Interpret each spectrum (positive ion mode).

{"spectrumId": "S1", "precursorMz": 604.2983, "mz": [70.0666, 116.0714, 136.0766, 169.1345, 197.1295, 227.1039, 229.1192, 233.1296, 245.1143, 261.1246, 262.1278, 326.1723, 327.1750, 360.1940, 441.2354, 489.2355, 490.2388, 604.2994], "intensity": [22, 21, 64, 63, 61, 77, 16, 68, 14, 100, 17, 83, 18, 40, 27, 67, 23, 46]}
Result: Likely beta-casochemotide-1, CC(C)C(NC(=O)C1CCCN1C(=O)C(N)Cc1ccc(O)cc1)C(=O)NC(CCC(=O)O)C(=O)N1CCCC1C(=O)O or a close isomer (C29H41N5O9, [M+H]+). Class: Polypeptides. Confidence 0.73. RT = 159 s.
Fragment ions: m/z 70.0666 C4H8N+; m/z 116.0714 C5H10NO2+; m/z 136.0766 C8H10NO+; m/z 169.1345 C9H17N2O+; m/z 197.1295 C10H17N2O2+; m/z 227.1039 C10H15N2O4+; m/z 229.1192 C10H17N2O4+; m/z 233.1296 C13H17N2O2+; m/z 245.1143 C10H17N2O5+; m/z 261.1246 C14H17N2O3+; m/z 326.1723 C15H24N3O5+; m/z 360.1940 C19H26N3O4+; m/z 604.2994 C29H42N5O9+ precursor
Possible structures for C29H41N5O9 [M+H]+ (probability): beta-casochemotide-1, CC(C)C(NC(=O)C1CCCN1C(=O)C(N)Cc1ccc(O)cc1)C(=O)NC(CCC(=O)O)C(=O)N1CCCC1C(=O)O 0.73; something else 0.27

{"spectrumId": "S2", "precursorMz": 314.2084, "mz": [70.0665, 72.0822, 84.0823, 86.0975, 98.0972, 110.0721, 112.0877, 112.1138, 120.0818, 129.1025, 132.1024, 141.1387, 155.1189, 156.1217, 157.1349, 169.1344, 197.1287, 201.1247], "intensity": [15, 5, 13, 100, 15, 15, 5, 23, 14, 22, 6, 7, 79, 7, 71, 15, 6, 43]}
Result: Fragments with one fitting formula: 157.1349 C8H17N2O+, 155.1189 C8H15N2O+, 120.0818 C8H10N+, 112.0877 C5H10N3+, 110.0721 C5H8N3+, 98.0972 C6H12N+, 86.0975 C5H12N+. Candidate ion formulas, none certain: C15H28N3O4+, score 0.27. RT = 160 s

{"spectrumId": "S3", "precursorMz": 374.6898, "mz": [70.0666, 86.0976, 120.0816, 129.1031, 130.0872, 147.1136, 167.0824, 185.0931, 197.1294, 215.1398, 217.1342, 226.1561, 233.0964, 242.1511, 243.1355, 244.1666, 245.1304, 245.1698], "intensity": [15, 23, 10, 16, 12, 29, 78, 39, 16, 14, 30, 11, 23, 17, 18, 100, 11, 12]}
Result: Fragments with one fitting formula: 167.0824 C8H11N2O2+, 147.1136 C6H15N2O2+, 130.0872 C6H12NO2+, 129.1031 C6H13N2O+, 120.0816 C8H10N+, 86.0976 C5H12N+. RT = 164 s

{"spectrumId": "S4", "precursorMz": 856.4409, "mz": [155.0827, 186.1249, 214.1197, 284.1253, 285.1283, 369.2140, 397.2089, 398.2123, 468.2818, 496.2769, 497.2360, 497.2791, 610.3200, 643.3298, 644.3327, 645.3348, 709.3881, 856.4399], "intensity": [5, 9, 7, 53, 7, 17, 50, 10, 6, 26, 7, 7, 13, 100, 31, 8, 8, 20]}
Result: Ion C37H62N9O14+, likely [M+H]+ of C37H61N9O14; structure open. Class: Carboxylic acids and derivatives. Confidence 0.85. RT = 165 s.
Fragment ions: m/z 155.0827 C7H11N2O2+; m/z 186.1249 C8H16N3O2+; m/z 214.1197 C9H16N3O3+; m/z 284.1253 C12H18N3O5+; m/z 369.2140 C16H33O9+; m/z 397.2089 C17H33O10+; m/z 643.3298 C23H47N8O13+; m/z 856.4399 C37H62N9O14+ precursor
Possible structures for C37H61N9O14 [M+H]+ (probability): CCC(C)C(NC(=O)C(CCC(=O)O)NC(=O)CNC(=O)C1CCCN1C(=O)C(NC(=O)C(N)CC(N)=O)C(C)C)C(=O)NC(C(=O)NC(CCC(=O)O)C(=O)O)C(C)C (in silico) 0.07; CC(C)CC(NC(=O)C(CCC(=O)O)NC(=O)CNC(=O)C1CCCN1C(=O)C(NC(=O)C(N)CC(N)=O)C(C)C)C(=O)NC(C(=O)NC(CCC(=O)O)C(=O)O)C(C)C (in silico) 0.04; something else 0.89

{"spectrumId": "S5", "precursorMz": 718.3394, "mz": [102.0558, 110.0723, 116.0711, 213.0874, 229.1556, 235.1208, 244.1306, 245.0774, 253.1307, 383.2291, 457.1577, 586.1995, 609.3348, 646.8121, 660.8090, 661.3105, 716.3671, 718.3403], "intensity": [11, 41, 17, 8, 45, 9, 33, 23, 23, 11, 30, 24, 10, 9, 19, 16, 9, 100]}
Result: Fragments with one fitting formula: 116.0711 C5H10NO2+, 110.0723 C5H8N3+, 102.0558 C4H8NO2+. RT = 166 s

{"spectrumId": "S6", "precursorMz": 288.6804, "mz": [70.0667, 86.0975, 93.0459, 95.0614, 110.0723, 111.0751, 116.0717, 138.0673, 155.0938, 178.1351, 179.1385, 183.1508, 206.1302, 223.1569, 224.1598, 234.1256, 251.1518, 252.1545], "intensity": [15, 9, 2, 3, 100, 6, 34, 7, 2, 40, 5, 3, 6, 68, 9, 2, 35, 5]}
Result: Fragments with one fitting formula: 86.0975 C5H12N+. RT = 169 s

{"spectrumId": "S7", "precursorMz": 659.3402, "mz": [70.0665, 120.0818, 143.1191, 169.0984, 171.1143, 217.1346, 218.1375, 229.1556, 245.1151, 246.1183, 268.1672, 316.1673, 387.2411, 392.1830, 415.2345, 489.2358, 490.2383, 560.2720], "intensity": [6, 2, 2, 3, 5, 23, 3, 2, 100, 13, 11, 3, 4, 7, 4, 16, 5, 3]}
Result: Likely CC(NC(=O)C(N)C(C)C)C(=O)N1CCCC1C(=O)NC(Cc1ccccc1)C(=O)N1CCCC1C(=O)NC(CCC(=O)O)C(=O)O or a close isomer (C32H46N6O9, [M+H]+). Class: Carboxylic acids and derivatives. Confidence 0.80. RT = 173 s.
Fragment ions: m/z 70.0665 C4H8N+; m/z 171.1143 C8H15N2O2+; m/z 217.1346 C13H17N2O+; m/z 245.1151 C10H17N2O5+; m/z 268.1672 C13H22N3O3+
Possible structures for C32H46N6O9 [M+H]+ (probability): CC(NC(=O)C(N)C(C)C)C(=O)N1CCCC1C(=O)NC(Cc1ccccc1)C(=O)N1CCCC1C(=O)NC(CCC(=O)O)C(=O)O 0.80; something else 0.20

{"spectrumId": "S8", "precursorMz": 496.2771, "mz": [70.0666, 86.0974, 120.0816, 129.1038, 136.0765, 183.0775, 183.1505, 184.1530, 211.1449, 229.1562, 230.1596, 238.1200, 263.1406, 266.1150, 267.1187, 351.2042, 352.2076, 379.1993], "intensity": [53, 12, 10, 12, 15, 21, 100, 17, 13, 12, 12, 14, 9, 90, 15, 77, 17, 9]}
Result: Ion C23H38N5O7+, likely [M+H]+ of C23H37N5O7; structure open. Confidence 0.79. RT = 174 s.
Fragment ions: m/z 70.0666 C4H8N+; m/z 86.0974 C5H12N+; m/z 120.0816 C8H10N+; m/z 129.1038 C6H13N2O+; m/z 136.0765 C8H10NO+; m/z 183.0775 C8H11N2O3+; m/z 183.1505 C10H19N2O+; m/z 211.1449 C11H19N2O2+; m/z 229.1562 C11H21N2O3+; m/z 238.1200 C11H16N3O3+; m/z 263.1406 C14H19N2O3+; m/z 266.1150 C12H16N3O4+; m/z 351.2042 C17H27N4O4+; m/z 379.1993 C18H27N4O5+
Possible structures for C23H37N5O7 [M+H]+ (probability): CCC(C)C(NC(=O)C1CCCN1C(=O)CNC(=O)C1CCC(=O)N1)C(=O)NC(C(=O)O)C(C)C (in silico) 0.09; CC(C)CC(NC(=O)C1CCCN1C(=O)CNC(=O)C1CCC(=O)N1)C(=O)NC(C(=O)O)C(C)C (in silico) 0.03; something else 0.88

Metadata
MS platform: impact HD
Preparation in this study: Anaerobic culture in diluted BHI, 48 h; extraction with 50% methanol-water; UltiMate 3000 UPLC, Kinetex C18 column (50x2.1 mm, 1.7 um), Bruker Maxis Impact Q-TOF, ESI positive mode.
Extract: methanol-water (1:1)
Treatment: reference chemical compound mix
Time: 48 h
Run type: medium control
Material: culture medium
Setting: anaerobic
Medium: diluted BHI
Dataset: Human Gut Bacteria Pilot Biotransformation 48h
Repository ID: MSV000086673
